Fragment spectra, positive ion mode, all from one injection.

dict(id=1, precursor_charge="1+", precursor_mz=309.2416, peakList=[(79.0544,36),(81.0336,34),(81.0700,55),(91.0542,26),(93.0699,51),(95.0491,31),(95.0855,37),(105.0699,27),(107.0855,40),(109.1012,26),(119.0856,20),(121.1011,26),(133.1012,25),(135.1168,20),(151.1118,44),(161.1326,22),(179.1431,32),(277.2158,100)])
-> Probably FA 18:3;O methyl ester, C19H32O3, as [M+H]+. (p = 0.75). Retention 13.5 min.
Fragment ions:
  79.0544 C6H7+
  81.0336 C5H5O+
  81.0700 C6H9+
  91.0542 C7H7+
  93.0699 C7H9+
  95.0491 C6H7O+
  95.0855 C7H11+
  105.0699 C8H9+
  107.0855 C8H11+
  109.1012 C8H13+
  119.0856 C9H11+
  121.1011 C9H13+
  133.1012 C10H13+
  135.1168 C10H15+
  151.1118 C10H15O+
  161.1326 C12H17+
  179.1431 C12H19O+
  277.2158 C18H29O2+ (CH4O lost)

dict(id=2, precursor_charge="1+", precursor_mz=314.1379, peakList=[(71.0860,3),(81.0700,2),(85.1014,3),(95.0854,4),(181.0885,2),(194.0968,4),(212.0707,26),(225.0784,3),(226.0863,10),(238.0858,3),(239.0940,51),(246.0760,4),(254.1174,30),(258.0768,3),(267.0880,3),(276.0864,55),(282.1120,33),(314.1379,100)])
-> Ion formula probably C18H20NO4+. A better scan would help confirm this. (p = 0.88). Retention 12.9 min.
Fragment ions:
  71.0860 C5H11+
  81.0700 C6H9+
  85.1014 C6H13+
  95.0854 C7H11+
  194.0968 C14H12N+
  212.0707 C13H10NO2+
  226.0863 C14H12NO2+ (C4H8O2 lost)
  238.0858 C15H12NO2+ (C3H8O2 lost)
  239.0940 C15H13NO2+•
  246.0760 C13H12NO4+ (C5H8 lost)
  254.1174 C16H16NO2+ (C2H4O2 lost)
  258.0768 C14H12NO4+ (C4H8 lost)
  282.1120 C17H16NO3+ (CH4O lost)
  314.1379 C18H20NO4+ (precursor)

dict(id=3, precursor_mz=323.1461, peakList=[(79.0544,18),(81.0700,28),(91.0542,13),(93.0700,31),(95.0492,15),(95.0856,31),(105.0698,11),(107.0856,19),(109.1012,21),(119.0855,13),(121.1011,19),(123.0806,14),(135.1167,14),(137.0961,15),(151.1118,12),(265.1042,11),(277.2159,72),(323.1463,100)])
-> Ion formula probably C15H24NaO6+. (p = 0.66). Retention 13.2 min.
Fragment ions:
  79.0544 C6H7+
  81.0700 C6H9+
  91.0542 C7H7+
  93.0700 C7H9+
  95.0492 C6H7O+
  95.0856 C7H11+
  105.0698 C8H9+
  107.0856 C8H11+
  109.1012 C8H13+
  119.0855 C9H11+
  121.1011 C9H13+
  123.0806 C8H11O+
  135.1167 C10H15+
  137.0961 C9H13O+
  151.1118 C10H15O+
  265.1042 C12H18NaO5+ (C3H6O lost)
  323.1463 C15H24NaO6+ (precursor)

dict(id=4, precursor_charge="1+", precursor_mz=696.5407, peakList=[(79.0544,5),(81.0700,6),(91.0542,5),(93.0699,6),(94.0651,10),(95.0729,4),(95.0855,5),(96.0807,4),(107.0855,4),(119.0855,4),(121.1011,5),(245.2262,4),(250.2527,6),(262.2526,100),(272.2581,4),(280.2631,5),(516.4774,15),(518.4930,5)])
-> Tentatively the lipid HexCer 34:3;O2 (C40H73NO8, [M+H]+). (p = 0.56). Retention 13.4 min.
Fragment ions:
  79.0544 C6H7+
  81.0700 C6H9+
  91.0542 C7H7+
  93.0699 C7H9+
  94.0651 C6H8N+
  95.0855 C7H11+
  96.0807 C6H10N+
  119.0855 C9H11+
  121.1011 C9H13+
  245.2262 C18H29+
  250.2527 C17H32N+
  262.2526 C18H32N+
  280.2631 C18H34NO+
  516.4774 C34H62NO2+
  518.4930 C34H64NO2+

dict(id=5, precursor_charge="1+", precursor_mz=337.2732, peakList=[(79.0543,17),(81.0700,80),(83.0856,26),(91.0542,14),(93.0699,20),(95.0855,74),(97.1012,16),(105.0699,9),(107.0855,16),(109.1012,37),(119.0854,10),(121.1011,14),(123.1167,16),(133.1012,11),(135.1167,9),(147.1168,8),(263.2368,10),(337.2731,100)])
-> Tentatively the lipid MG 18:2 (C21H38O4, [M+H-H2O]+). (p = 0.58). Retention 13.5 min.
Fragment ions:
  79.0543 C6H7+
  81.0700 C6H9+
  83.0856 C6H11+
  91.0542 C7H7+
  93.0699 C7H9+
  95.0855 C7H11+
  97.1012 C7H13+
  105.0699 C8H9+
  107.0855 C8H11+
  109.1012 C8H13+
  119.0854 C9H11+
  121.1011 C9H13+
  123.1167 C9H15+
  133.1012 C10H13+
  135.1167 C10H15+
  147.1168 C11H15+
  263.2368 C18H31O+ (C3H6O2 lost)
  337.2731 C21H37O3+ (precursor)

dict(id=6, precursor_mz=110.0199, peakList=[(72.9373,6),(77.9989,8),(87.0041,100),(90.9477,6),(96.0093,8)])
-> Probably not a sample metabolite as such: magnesium adduct ion, MgC2H4N3O+. (p = 0.92). Retention 13.1 min.

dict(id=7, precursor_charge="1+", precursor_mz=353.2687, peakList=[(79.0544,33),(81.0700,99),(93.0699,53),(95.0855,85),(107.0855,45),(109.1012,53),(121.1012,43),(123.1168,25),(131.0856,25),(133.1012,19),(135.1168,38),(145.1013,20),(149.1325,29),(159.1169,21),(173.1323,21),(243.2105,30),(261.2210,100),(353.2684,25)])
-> Tentatively the lipid MG 18:3 (C21H36O4, [M+H]+). (p = 0.57). Retention 12.9 min.
Fragment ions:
  79.0544 C6H7+
  81.0700 C6H9+
  93.0699 C7H9+
  95.0855 C7H11+
  107.0855 C8H11+
  109.1012 C8H13+
  121.1012 C9H13+
  123.1168 C9H15+
  131.0856 C10H11+
  133.1012 C10H13+
  135.1168 C10H15+
  145.1013 C11H13+
  149.1325 C11H17+
  159.1169 C12H15+
  173.1323 C13H17+
  243.2105 C18H27+
  261.2210 C18H29O+ (C3H8O3 lost)
  353.2684 C21H37O4+ (precursor)

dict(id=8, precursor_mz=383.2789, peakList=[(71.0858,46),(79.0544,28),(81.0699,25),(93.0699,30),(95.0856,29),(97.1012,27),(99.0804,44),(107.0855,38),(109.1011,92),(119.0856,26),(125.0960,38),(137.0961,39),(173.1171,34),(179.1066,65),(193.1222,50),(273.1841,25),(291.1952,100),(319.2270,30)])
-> Composition C22H39O5+; not identified further. (p = 0.99). Retention 13.4 min.
Fragment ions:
  71.0858 C5H11+
  79.0544 C6H7+
  81.0699 C6H9+
  93.0699 C7H9+
  95.0856 C7H11+
  97.1012 C7H13+
  99.0804 C6H11O+
  107.0855 C8H11+
  109.1011 C8H13+
  119.0856 C9H11+
  125.0960 C8H13O+
  137.0961 C9H13O+
  173.1171 C9H17O3+
  179.1066 C11H15O2+
  193.1222 C12H17O2+
  319.2270 C20H31O3+ (C2H8O2 lost)

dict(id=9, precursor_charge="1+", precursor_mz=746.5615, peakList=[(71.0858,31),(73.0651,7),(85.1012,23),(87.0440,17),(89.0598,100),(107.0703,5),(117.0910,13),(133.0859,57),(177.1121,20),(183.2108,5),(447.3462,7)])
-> [M+NH4]+ of C37H76O13; a weak lead is CCCCCCCCCCCCCOCCOCCOCCOCCOCCOCCOCCOCCOCCOCCOCCOCCO or something close to it. (p = 0.50). Retention 13.4 min.
Fragment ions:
  71.0858 C5H11+
  73.0651 C4H9O+
  85.1012 C6H13+
  87.0440 C4H7O2+
  89.0598 C4H9O2+
  107.0703 C4H11O3+
  117.0910 C6H13O2+
  133.0859 C6H13O3+
  177.1121 C8H17O4+
  183.2108 C13H27+
Chance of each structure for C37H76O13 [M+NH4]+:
  CCCCCCCCCCCCCOCCOCCOCCOCCOCCOCCOCCOCCOCCOCCOCCOCCO, p=37%
  CC(C)CCCCCCCCCCOCCOCCOCCOCCOCCOCCOCCOCCOCCOCCOCCOCCO, p=4%
  not listed, p=59%

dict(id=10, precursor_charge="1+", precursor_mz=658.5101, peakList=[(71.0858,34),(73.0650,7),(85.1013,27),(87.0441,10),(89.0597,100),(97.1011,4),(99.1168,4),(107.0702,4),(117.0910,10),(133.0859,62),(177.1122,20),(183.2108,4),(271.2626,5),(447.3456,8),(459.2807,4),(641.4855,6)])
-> [M+NH4]+ of C33H68O11; a weak lead is C13-Alcohol-10-ethoxylate, CCCCCCCCCCCCCOCCOCCOCCOCCOCCOCCOCCOCCOCCOCCO or something close to it. (p = 0.52). Retention 13.4 min.
Fragment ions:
  71.0858 C5H11+
  73.0650 C4H9O+
  85.1013 C6H13+
  87.0441 C4H7O2+
  89.0597 C4H9O2+
  97.1011 C7H13+
  117.0910 C6H13O2+
  133.0859 C6H13O3+
  177.1122 C8H17O4+
  271.2626 C17H35O2+
  459.2807 C20H43O11+
  641.4855 C33H69O11+ (NH3 lost)
Chance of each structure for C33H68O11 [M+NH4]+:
  C13-Alcohol-10-ethoxylate, CCCCCCCCCCCCCOCCOCCOCCOCCOCCOCCOCCOCCOCCOCCO, p=38%
  CC(C)CCCCCCCCCCOCCOCCOCCOCCOCCOCCOCCOCCOCCOCCO, p=4%
  not listed, p=58%

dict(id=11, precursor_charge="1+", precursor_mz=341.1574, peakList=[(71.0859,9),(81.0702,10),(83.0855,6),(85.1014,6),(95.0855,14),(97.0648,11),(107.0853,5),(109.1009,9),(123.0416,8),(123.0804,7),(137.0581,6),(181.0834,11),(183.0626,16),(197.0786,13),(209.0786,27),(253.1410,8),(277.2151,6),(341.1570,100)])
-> Ion formula probably C15H26NaO7+. (p = 0.60). Retention 13.2 min.
Fragment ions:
  71.0859 C5H11+
  81.0702 C6H9+
  83.0855 C6H11+
  85.1014 C6H13+
  95.0855 C7H11+
  97.0648 C6H9O+
  107.0853 C8H11+
  109.1009 C8H13+
  123.0416 C5H8NaO2+
  123.0804 C8H11O+
  137.0581 C6H10NaO2+
  181.0834 C8H14NaO3+
  183.0626 C7H12NaO4+
  197.0786 C8H14NaO4+
  209.0786 C9H14NaO4+
  253.1410 C12H22NaO4+ (C3H4O3 lost)
  341.1570 C15H26NaO7+ (precursor)

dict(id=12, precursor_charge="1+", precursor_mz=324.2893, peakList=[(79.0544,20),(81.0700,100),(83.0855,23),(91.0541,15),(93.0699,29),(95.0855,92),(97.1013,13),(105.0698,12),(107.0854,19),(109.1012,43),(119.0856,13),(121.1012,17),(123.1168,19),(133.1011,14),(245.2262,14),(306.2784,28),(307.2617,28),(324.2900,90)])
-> Likely formula C20H37NO2 ([M+H]+, ion C20H38NO2+). (p = 0.97). Retention 13.2 min.
Fragment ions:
  79.0544 C6H7+
  81.0700 C6H9+
  83.0855 C6H11+
  91.0541 C7H7+
  93.0699 C7H9+
  95.0855 C7H11+
  97.1013 C7H13+
  105.0698 C8H9+
  107.0854 C8H11+
  109.1012 C8H13+
  119.0856 C9H11+
  121.1012 C9H13+
  123.1168 C9H15+
  133.1011 C10H13+
  245.2262 C18H29+ (C2H9NO2 lost)
  306.2784 C20H36NO+ (H2O lost)
  307.2617 C20H35O2+ (NH3 lost)
  324.2900 C20H38NO2+ (precursor)

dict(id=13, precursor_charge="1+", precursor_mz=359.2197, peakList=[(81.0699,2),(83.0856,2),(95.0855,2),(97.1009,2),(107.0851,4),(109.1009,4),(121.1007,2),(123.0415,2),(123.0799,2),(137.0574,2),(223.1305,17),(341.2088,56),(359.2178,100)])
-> Likely formula C20H32O4 ([M+Na]+, ion C20H32NaO4+). (p = 0.77). Retention 13.2 min.
Fragment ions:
  81.0699 C6H9+
  95.0855 C7H11+
  97.1009 C7H13+
  107.0851 C8H11+
  109.1009 C8H13+
  223.1305 C11H20NaO3+
  341.2088 C20H30NaO3+ (H2O lost)
  359.2178 C20H32NaO4+ (precursor)

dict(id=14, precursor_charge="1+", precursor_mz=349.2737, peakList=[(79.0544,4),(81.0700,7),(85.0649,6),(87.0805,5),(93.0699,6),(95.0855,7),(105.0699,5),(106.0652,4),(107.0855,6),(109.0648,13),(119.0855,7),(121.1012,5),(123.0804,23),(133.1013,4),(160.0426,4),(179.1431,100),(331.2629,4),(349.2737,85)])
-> [M+H]+ of C22H36O3; a weak lead is 12,15-Epoxy-13,14-dimethyleicosa-10,12,14-trienoic acid, CCCCCc1oc(C=CCCCCCCCCC(=O)O)c(C)c1C or something close to it. (p = 0.53). Retention 13.0 min.
Fragment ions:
  79.0544 C6H7+
  81.0700 C6H9+
  85.0649 C5H9O+
  87.0805 C5H11O+
  93.0699 C7H9+
  95.0855 C7H11+
  105.0699 C8H9+
  107.0855 C8H11+
  109.0648 C7H9O+
  119.0855 C9H11+
  121.1012 C9H13+
  123.0804 C8H11O+
  179.1431 C12H19O+
  331.2629 C22H35O2+ (H2O lost)
  349.2737 C22H37O3+ (precursor)
Chance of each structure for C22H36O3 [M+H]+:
  12,15-Epoxy-13,14-dimethyleicosa-10,12,14-trienoic acid, CCCCCc1oc(C=CCCCCCCCCC(=O)O)c(C)c1C, p=53%
  not listed, p=47%

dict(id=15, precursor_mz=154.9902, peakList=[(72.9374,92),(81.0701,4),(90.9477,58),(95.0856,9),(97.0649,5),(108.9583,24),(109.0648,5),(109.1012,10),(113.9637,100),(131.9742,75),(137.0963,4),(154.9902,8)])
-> Reads as inorganic or metal-containing ion. (p = 0.80). Retention 13.2 min.

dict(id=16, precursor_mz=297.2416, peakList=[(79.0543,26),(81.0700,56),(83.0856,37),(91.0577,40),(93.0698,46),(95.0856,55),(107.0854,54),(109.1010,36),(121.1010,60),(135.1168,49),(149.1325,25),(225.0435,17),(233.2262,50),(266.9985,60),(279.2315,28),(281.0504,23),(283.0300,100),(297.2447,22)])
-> Ion formula probably C18H33O3+. (p = 0.80). Retention 13.3 min.
Fragment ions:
  79.0543 C6H7+
  81.0700 C6H9+
  83.0856 C6H11+
  93.0698 C7H9+
  95.0856 C7H11+
  107.0854 C8H11+
  109.1010 C8H13+
  121.1010 C9H13+
  135.1168 C10H15+
  149.1325 C11H17+
  233.2262 C17H29+ (CH2O2 + H2O lost)
  279.2315 C18H31O2+ (H2O lost)
  297.2447 C18H33O3+ (precursor)

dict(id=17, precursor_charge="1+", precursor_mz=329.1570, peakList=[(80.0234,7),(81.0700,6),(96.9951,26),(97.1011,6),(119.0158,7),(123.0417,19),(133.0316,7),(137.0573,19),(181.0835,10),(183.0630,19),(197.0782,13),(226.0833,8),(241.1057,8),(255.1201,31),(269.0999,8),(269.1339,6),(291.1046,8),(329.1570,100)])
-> Likely formula C14H26O7 ([M+Na]+, ion C14H26NaO7+). A better scan would help confirm this. (p = 0.76). Retention 13.3 min.
Fragment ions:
  81.0700 C6H9+
  97.1011 C7H13+
  123.0417 C5H8NaO2+
  137.0573 C6H10NaO2+
  181.0835 C8H14NaO3+
  183.0630 C7H12NaO4+
  197.0782 C8H14NaO4+
  241.1057 C10H18NaO5+ (C4H8O2 lost)
  255.1201 C11H20NaO5+ (C3H6O2 lost)
  269.0999 C11H18NaO6+ (C3H8O lost)
  329.1570 C14H26NaO7+ (precursor)

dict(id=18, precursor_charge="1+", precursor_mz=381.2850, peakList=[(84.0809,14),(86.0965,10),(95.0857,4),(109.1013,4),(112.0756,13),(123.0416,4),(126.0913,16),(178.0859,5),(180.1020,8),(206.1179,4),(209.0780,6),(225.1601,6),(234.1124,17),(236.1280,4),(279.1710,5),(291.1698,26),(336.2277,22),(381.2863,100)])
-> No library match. Formula: undetermined. Neutral losses: C2H7N to 336.2277. By mass alone: 109.1013 C8H13+, 95.0857 C7H11+, 86.0965 C5H12N+, 84.0809 C5H10N+. Retention 13.1 min.

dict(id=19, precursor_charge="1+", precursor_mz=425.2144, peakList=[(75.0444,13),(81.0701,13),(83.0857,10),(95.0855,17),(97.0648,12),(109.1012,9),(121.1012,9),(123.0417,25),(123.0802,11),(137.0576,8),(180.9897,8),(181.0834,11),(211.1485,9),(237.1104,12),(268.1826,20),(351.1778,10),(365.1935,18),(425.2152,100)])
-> Ion formula probably C20H34NaO8+. (p = 0.60). Retention 13.1 min.
Fragment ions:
  75.0444 C3H7O2+
  81.0701 C6H9+
  83.0857 C6H11+
  95.0855 C7H11+
  97.0648 C6H9O+
  109.1012 C8H13+
  121.1012 C9H13+
  123.0417 C5H8NaO2+
  123.0802 C8H11O+
  137.0576 C6H10NaO2+
  181.0834 C8H14NaO3+
  211.1485 C16H19+
  237.1104 C11H18NaO4+
  268.1826 C19H24O+•
  351.1778 C17H28NaO6+ (C3H6O2 lost)
  365.1935 C18H30NaO6+ (C2H4O2 lost)
  425.2152 C20H34NaO8+ (precursor)

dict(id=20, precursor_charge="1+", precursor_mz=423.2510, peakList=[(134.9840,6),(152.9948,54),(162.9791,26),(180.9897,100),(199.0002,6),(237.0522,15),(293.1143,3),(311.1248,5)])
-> Tentatively dibutyl 2-dibutoxyphosphorylbutanedioate, CCCCOC(=O)CC(C(=O)OCCCC)P(=O)(OCCCC)OCCCC (C20H39O7P, [M+H]+). (p = 0.63). Retention 13.1 min.
Fragment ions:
  134.9840 C3H4O4P+
  152.9948 C3H6O5P+
  162.9791 C4H4O5P+
  180.9897 C4H6O6P+
  199.0002 C4H8O7P+
  237.0522 C8H14O6P+
  311.1248 C12H24O7P+
Chance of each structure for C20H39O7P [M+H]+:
  dibutyl 2-dibutoxyphosphorylbutanedioate, CCCCOC(=O)CC(C(=O)OCCCC)P(=O)(OCCCC)OCCCC, p=63%
  not listed, p=37%

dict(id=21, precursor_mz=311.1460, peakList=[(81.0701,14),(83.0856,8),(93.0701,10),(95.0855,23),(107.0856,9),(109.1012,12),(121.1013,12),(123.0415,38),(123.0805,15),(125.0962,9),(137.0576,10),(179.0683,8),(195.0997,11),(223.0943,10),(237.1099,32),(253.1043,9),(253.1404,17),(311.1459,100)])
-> Likely formula C14H24O6 ([M+Na]+, ion C14H24NaO6+). A better scan would help confirm this. (p = 0.71). Retention 12.9 min.
Fragment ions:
  81.0701 C6H9+
  83.0856 C6H11+
  93.0701 C7H9+
  95.0855 C7H11+
  107.0856 C8H11+
  109.1012 C8H13+
  121.1013 C9H13+
  123.0415 C5H8NaO2+
  123.0805 C8H11O+
  125.0962 C8H13O+
  137.0576 C6H10NaO2+
  179.0683 C8H12NaO3+
  195.0997 C9H16NaO3+
  223.0943 C10H16NaO4+ (C4H8O2 lost)
  237.1099 C11H18NaO4+ (C3H6O2 lost)
  253.1043 C11H18NaO5+ (C3H6O lost)
  253.1404 C12H22NaO4+ (C2H2O2 lost)
  311.1459 C14H24NaO6+ (precursor)

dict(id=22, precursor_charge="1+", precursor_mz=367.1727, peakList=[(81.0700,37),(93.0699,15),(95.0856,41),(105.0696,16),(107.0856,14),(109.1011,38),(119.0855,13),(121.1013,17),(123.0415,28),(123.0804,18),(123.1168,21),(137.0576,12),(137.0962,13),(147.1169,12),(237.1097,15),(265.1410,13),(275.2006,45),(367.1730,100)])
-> Likely formula C17H28O7 ([M+Na]+, ion C17H28NaO7+). (p = 0.73). Retention 13.2 min.
Fragment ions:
  81.0700 C6H9+
  93.0699 C7H9+
  95.0856 C7H11+
  105.0696 C8H9+
  107.0856 C8H11+
  109.1011 C8H13+
  119.0855 C9H11+
  121.1013 C9H13+
  123.0415 C5H8NaO2+
  123.0804 C8H11O+
  123.1168 C9H15+
  137.0576 C6H10NaO2+
  137.0962 C9H13O+
  147.1169 C11H15+
  237.1097 C11H18NaO4+
  265.1410 C13H22NaO4+
  367.1730 C17H28NaO7+ (precursor)

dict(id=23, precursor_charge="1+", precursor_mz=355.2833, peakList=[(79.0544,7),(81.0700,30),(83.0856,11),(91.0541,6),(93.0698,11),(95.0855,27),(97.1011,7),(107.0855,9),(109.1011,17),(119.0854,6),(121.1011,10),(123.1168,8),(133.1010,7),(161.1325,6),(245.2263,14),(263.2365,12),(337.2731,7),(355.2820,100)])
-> Likely formula C21H38O4 ([M+H]+, ion C21H39O4+). (p = 0.95). Retention 13.4 min.
Fragment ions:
  79.0544 C6H7+
  81.0700 C6H9+
  83.0856 C6H11+
  91.0541 C7H7+
  93.0698 C7H9+
  95.0855 C7H11+
  97.1011 C7H13+
  107.0855 C8H11+
  109.1011 C8H13+
  119.0854 C9H11+
  121.1011 C9H13+
  123.1168 C9H15+
  133.1010 C10H13+
  161.1325 C12H17+
  245.2263 C18H29+
  263.2365 C18H31O+ (C3H8O3 lost)
  337.2731 C21H37O3+ (H2O lost)
  355.2820 C21H39O4+ (precursor)

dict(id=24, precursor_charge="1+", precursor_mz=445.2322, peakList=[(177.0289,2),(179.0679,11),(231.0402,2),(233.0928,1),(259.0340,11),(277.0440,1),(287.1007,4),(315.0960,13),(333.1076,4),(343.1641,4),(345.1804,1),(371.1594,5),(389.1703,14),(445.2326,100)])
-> Tentatively dibutyl 2-dibutoxyphosphorylbutanedioate, CCCCOC(=O)CC(C(=O)OCCCC)P(=O)(OCCCC)OCCCC (C20H39O7P, [M+Na]+). (p = 0.54). Retention 13.1 min.
Fragment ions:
  177.0289 C4H11NaO4P+
  179.0679 C8H12NaO3+
  231.0402 C7H13NaO5P+
  259.0340 C8H13NaO6P+
  277.0440 C8H15NaO7P+
  287.1007 C11H21NaO5P+
  315.0960 C12H21NaO6P+
  333.1076 C12H23NaO7P+
  343.1641 C15H29NaO5P+
  345.1804 C15H31NaO5P+
  371.1594 C16H29NaO6P+ (C4H10O lost)
  389.1703 C16H31NaO7P+ (C4H8 lost)
  445.2326 C20H39NaO7P+ (precursor)
Chance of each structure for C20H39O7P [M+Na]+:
  dibutyl 2-dibutoxyphosphorylbutanedioate, CCCCOC(=O)CC(C(=O)OCCCC)P(=O)(OCCCC)OCCCC, p=54%
  CC(C)COC(=O)CC(C(=O)OCC(C)C)P(=O)(OCC(C)C)OCC(C)C (in silico), p=6%
  not listed, p=40%

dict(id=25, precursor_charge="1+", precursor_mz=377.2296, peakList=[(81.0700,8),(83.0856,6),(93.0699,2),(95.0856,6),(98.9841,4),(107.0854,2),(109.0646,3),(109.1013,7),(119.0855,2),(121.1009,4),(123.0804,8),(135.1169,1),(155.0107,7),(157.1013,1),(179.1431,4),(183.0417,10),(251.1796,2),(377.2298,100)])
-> Likely formula C20H34O5 ([M+Na]+, ion C20H34NaO5+). (p = 0.90). Retention 13.0 min.
Fragment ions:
  81.0700 C6H9+
  83.0856 C6H11+
  93.0699 C7H9+
  95.0856 C7H11+
  107.0854 C8H11+
  109.0646 C7H9O+
  109.1013 C8H13+
  119.0855 C9H11+
  121.1009 C9H13+
  123.0804 C8H11O+
  135.1169 C10H15+
  157.1013 C12H13+
  179.1431 C12H19O+
  251.1796 C19H23+
  377.2298 C20H34NaO5+ (precursor)

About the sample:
MS platform: Q Exactive
Sample metadata: run type: pooled QC; method: Scherzo column, positive ESI, Q Exactive
Data set: Tomato Endophyte Positive Mode
